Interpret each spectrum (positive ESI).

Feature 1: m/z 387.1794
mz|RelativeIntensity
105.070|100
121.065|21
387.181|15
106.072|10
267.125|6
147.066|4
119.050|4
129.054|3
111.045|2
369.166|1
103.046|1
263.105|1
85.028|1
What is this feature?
Tentatively Cc1ccc(C2OC3COC(c4ccc(C)cc4)OC3C(C(O)CO)O2)cc1 (C22H26O6, [M+H]+). Confidence 0.50. Eluted at 290 s.
Ranked candidates for C22H26O6 [M+H]+: Cc1ccc(C2OC3COC(c4ccc(C)cc4)OC3C(C(O)CO)O2)cc1: 50%; Cc1ccc(C2OCC(C3OC(c4ccc(C)cc4)OC3C(O)CO)O2)cc1: 5%; Cc1ccc(C2OCC(C(O)C(O)C3COC(c4ccc(C)cc4)O3)O2)cc1: 4%; not listed: 41%
Assigned peaks: m/z 105.070 C8H9+; m/z 119.050 C8H7O+; m/z 121.065 C8H9O+; m/z 147.066 C6H11O4+; m/z 387.181 precursor

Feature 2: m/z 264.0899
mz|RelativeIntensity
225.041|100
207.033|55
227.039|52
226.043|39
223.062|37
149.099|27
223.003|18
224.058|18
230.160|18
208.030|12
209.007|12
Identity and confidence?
Reads as siloxane background ion. Confidence 0.95. Eluted at 296 s.

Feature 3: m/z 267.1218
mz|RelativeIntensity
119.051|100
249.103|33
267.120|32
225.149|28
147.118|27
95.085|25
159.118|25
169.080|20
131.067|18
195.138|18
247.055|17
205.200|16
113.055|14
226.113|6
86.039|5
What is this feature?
Tentative composition C14H19O5+. A better scan would help confirm this. Eluted at 307 s.

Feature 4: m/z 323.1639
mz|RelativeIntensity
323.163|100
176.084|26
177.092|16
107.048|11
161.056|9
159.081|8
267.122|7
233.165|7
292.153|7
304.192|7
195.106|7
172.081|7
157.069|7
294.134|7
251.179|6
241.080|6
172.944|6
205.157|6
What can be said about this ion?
Tentative composition C21H23O3+. Eluted at 321 s.

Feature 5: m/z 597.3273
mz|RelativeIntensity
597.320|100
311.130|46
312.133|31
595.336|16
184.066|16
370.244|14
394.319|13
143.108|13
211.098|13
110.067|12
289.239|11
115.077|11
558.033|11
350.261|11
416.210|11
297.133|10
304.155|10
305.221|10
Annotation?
Low-mass fragments fit 143.108 C8H15O2+. No confident formula. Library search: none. Eluted at 315 s.

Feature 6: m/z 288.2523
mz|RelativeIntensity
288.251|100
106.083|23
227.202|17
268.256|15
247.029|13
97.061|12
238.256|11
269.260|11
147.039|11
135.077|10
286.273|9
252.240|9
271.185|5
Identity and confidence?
Tentative composition C16H34NO3+. Eluted at 318 s.

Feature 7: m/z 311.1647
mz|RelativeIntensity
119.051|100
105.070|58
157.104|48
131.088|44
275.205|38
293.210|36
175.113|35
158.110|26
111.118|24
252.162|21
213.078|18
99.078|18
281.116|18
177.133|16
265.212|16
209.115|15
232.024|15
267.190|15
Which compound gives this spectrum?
Likely formula C20H22O3 ([M+H]+, ion C20H23O3+). Much of the strong signal is not assigned to this ion. Eluted at 299 s.

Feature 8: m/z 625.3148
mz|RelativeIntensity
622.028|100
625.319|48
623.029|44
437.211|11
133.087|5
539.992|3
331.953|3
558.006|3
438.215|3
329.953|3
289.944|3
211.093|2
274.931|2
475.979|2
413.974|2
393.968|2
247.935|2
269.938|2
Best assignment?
Tentative composition C30H50NaO12+. A better scan would help confirm this. Much of the strong signal is not assigned to this ion. Eluted at 320 s.

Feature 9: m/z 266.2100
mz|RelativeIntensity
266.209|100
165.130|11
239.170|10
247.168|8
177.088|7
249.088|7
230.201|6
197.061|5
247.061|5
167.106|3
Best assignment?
Ion formula C14H29NNaO2+; adduct and structure open. This ion alone may not settle the call. Eluted at 324 s.

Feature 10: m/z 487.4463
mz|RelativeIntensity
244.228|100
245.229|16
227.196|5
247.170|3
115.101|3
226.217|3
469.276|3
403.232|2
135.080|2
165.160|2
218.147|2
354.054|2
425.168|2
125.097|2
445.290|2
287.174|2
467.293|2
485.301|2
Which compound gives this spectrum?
[2M+H]+ of C14H29NO2; a weak lead is N-lauroylethanolamine, CCCCCCCCCCCC(=O)NCCO or something close to it. This ion alone may not settle the call. Confidence 0.53. Eluted at 324 s.
Assigned peaks: m/z 244.228 C14H30NO2+

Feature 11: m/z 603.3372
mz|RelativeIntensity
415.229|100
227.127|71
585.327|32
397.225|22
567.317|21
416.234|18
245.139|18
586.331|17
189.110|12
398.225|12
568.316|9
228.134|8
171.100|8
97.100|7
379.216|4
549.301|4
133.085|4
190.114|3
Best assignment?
Tentative composition C30H51O12+. Eluted at 318 s.
Assigned peaks: m/z 227.127 C12H19O4+; m/z 245.139 C12H21O5+; m/z 415.229 C21H35O8+; m/z 567.317 C30H47O10+ loss of 2 H2O; m/z 585.327 C30H49O11+ loss of H2O; m/z 586.331 C30H50O11+•

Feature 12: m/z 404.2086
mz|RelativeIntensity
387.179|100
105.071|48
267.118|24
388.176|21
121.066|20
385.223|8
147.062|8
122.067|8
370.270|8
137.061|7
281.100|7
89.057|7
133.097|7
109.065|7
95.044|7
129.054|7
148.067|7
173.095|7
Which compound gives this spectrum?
Tentative composition C22H30NO6+. A better scan would help confirm this. Confidence 0.78. Eluted at 289 s.
Ranked candidates for C22H26O6 [M+NH4]+: Cc1ccc(C2OC3COC(c4ccc(C)cc4)OC3C(C(O)CO)O2)cc1: 11%; not listed: 89%
Assigned peaks: m/z 105.071 C8H9+; m/z 109.065 C7H9O+; m/z 121.066 C8H9O+; m/z 129.054 C6H9O3+; m/z 137.061 C8H9O2+; m/z 173.095 C12H13O+; m/z 281.100 C14H17O6+; m/z 387.179 C22H27O6+ loss of NH3; m/z 388.176 C21H26NO6+ loss of CH4

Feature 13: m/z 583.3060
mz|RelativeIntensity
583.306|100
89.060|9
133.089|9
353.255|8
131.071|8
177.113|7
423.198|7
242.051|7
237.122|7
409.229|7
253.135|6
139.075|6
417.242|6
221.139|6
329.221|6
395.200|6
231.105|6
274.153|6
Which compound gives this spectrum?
Tentative composition C28H48NaO11+. This ion alone may not settle the call. Eluted at 304 s.

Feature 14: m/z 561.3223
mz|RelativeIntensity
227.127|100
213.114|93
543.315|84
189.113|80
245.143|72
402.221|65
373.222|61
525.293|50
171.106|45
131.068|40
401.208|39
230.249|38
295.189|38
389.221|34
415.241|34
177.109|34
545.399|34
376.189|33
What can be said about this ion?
Tentative composition C28H49O11+. A better scan would help confirm this. Eluted at 305 s.

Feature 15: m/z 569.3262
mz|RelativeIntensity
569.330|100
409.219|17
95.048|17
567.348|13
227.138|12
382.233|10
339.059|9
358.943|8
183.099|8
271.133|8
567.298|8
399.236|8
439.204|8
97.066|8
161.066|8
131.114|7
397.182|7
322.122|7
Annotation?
Likely formula C28H50O10 ([M+Na]+, ion C28H50NaO10+). This ion alone may not settle the call. Confidence 0.73. Eluted at 309 s.
Assigned peaks: m/z 95.048 C6H7O+; m/z 97.066 C6H9O+; m/z 183.099 C8H16NaO3+; m/z 271.133 C17H19O3+; m/z 397.182 C18H30NaO8+; m/z 409.219 C20H34NaO7+; m/z 569.330 precursor

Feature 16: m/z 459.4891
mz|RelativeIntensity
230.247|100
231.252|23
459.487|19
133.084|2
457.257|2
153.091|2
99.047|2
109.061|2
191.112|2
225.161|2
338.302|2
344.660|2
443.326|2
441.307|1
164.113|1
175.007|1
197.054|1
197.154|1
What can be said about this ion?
Tentative composition C28H63N2O2+. A better scan would help confirm this. Confidence 0.77. Eluted at 306 s.
Assigned peaks: m/z 230.247 C14H32NO+; m/z 459.487 precursor

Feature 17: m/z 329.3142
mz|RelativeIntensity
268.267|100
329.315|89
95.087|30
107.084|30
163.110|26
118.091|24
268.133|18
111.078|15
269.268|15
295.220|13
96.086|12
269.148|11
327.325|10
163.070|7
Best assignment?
Ion formula C19H41N2O2+; adduct and structure open. A better scan would help confirm this. Much of the strong signal is not assigned to this ion. Eluted at 321 s.

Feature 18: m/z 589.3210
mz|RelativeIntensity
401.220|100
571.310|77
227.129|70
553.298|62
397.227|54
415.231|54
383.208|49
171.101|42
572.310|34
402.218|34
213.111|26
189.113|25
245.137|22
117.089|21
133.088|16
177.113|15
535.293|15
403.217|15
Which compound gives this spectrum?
Ion formula C29H49O12+; adduct and structure open. Likely class: Glycerolipids. Confidence 0.99. Eluted at 309 s.
Assigned peaks: m/z 171.101 C9H15O3+; m/z 177.113 C8H17O4+; m/z 189.113 C9H17O4+; m/z 213.111 C11H17O4+; m/z 227.129 C12H19O4+; m/z 245.137 C12H21O5+; m/z 383.208 C20H31O7+; m/z 403.217 C16H35O11+; m/z 415.231 C21H35O8+; m/z 535.293 C29H43O9+ loss of 3 H2O; m/z 553.298 C29H45O10+ loss of 2 H2O; m/z 571.310 C29H47O11+ loss of H2O

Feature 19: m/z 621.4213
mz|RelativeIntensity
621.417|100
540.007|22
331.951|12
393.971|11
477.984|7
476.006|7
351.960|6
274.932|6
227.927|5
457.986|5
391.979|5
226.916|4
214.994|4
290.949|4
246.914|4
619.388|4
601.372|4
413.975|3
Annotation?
Tentative composition C30H62NaO11+. This ion alone may not settle the call. Eluted at 306 s.

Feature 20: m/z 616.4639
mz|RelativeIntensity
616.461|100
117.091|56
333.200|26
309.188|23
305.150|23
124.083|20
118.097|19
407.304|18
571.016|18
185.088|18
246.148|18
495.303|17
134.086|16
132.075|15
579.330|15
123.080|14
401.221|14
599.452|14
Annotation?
Tentative composition C30H66NO11+. This ion alone may not settle the call. Eluted at 305 s.

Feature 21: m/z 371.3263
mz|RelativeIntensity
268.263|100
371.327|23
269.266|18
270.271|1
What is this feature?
Tentative composition C21H43N2O3+. Confidence 0.77. Eluted at 317 s.
Assigned peaks: m/z 268.263 C17H34NO+; m/z 371.327 precursor

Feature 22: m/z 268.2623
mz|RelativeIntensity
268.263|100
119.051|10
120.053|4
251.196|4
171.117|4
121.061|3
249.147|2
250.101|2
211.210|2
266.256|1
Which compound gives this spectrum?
Tentative composition C17H34NO+. A better scan would help confirm this. Eluted at 319 s.

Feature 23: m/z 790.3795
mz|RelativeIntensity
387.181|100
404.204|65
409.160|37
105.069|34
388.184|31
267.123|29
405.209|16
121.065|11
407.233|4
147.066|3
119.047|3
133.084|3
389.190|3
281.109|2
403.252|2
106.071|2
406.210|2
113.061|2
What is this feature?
Tentative composition C44H56NO12+. This ion alone may not settle the call. Confidence 0.61. Eluted at 291 s.
Assigned peaks: m/z 105.069 C8H9+; m/z 121.065 C8H9O+; m/z 267.123 C14H19O5+; m/z 387.181 C22H27O6+; m/z 409.160 C31H21O+

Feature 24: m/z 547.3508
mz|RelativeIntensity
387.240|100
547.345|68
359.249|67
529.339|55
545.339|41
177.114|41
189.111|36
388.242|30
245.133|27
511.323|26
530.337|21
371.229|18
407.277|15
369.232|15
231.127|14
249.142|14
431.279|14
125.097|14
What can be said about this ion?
Tentative composition C28H51O10+. A better scan would help confirm this. Eluted at 310 s.

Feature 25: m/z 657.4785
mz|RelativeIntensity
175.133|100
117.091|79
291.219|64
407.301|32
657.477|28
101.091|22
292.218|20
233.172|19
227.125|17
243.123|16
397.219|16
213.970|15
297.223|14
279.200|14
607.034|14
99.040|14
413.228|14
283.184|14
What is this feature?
[M+H]+ of C33H68O12, probably PPG (11), CC(O)COC(C)COC(C)COC(C)COC(C)COC(C)COC(C)COC(C)COC(C)COC(C)COC(C)CO. Likely class: Organooxygen compounds. Confidence 0.83. Eluted at 323 s.
Ranked candidates for C33H68O12 [M+H]+: PPG (11), CC(O)COC(C)COC(C)COC(C)COC(C)COC(C)COC(C)COC(C)COC(C)COC(C)COC(C)CO: 83%; not listed: 17%
Assigned peaks: m/z 117.091 C6H13O2+; m/z 175.133 C9H19O3+; m/z 243.123 C12H19O5+; m/z 291.219 C15H31O5+; m/z 292.218 C22H28+•; m/z 297.223 C21H29O+; m/z 407.301 C21H43O7+; m/z 657.477 precursor

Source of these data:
Organism or sample type: Homo sapiens
Instrument: maXis
Preparation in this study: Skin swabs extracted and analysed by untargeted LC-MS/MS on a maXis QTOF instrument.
Material: skin swab
Clinical group: healthy
Title: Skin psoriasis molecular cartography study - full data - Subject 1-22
